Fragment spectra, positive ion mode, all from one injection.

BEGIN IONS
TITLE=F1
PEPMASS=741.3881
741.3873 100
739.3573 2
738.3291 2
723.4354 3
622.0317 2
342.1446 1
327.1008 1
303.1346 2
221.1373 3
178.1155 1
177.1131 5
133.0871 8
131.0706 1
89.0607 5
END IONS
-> Fragments with one fitting formula: 133.0871 C6H13O3+, 89.0607 C4H9O2+. Commonly read as 133.0871 (polyethylene glycol unit), 89.0607 (polyethylene glycol unit), though other structures fit. It comes off at 2.7 min.

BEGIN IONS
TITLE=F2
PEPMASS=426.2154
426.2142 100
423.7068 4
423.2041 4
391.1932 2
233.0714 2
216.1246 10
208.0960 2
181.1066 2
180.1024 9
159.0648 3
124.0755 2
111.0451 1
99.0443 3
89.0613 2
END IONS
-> Tentative composition C22H28N5O4+. It comes off at 2.7 min.

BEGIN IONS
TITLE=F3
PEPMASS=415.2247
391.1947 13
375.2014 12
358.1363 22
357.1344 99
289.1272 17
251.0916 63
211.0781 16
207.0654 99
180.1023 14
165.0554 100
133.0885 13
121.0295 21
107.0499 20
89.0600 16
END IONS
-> Fragments with one fitting formula: 107.0499 C7H7O+, 89.0600 C4H9O2+. Commonly read as 89.0600 (polyethylene glycol unit), though other structures fit. It comes off at 2.7 min.

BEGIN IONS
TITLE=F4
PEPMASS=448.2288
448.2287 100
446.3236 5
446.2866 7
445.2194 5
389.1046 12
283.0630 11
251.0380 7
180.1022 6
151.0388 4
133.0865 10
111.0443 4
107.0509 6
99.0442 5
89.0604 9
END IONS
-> Fragments with one fitting formula: 89.0604 C4H9O2+. Commonly read as 89.0604 (polyethylene glycol unit), though other structures fit. It comes off at 2.7 min.

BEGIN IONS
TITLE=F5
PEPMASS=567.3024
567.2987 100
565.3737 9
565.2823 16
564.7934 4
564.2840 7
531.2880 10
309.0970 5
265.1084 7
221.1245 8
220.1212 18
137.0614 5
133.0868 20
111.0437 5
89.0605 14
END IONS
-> Fragments with one fitting formula: 133.0868 C6H13O3+, 89.0605 C4H9O2+. Commonly read as 133.0868 (polyethylene glycol unit), 89.0605 (polyethylene glycol unit), though other structures fit. It comes off at 2.7 min.

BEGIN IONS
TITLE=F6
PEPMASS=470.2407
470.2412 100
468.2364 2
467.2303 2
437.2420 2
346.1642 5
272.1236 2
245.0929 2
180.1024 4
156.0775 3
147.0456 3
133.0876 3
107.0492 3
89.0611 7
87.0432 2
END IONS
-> Fragments with one fitting formula: 156.0775 C6H10N3O2+. It comes off at 2.7 min.

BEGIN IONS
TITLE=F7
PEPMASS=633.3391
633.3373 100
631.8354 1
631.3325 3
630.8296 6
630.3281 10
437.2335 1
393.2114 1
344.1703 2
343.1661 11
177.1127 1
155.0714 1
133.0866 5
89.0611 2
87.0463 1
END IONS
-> Fragments with one fitting formula: 155.0714 C8H11O3+, 89.0611 C4H9O2+. Commonly read as 89.0611 (polyethylene glycol unit), though other structures fit. It comes off at 2.7 min.

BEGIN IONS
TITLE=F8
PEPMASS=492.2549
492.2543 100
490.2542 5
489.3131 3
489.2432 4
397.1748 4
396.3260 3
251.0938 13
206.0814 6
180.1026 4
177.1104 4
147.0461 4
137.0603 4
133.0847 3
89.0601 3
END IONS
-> Fragments with one fitting formula: 89.0601 C4H9O2+. Commonly read as 89.0601 (polyethylene glycol unit), though other structures fit. It comes off at 2.7 min.
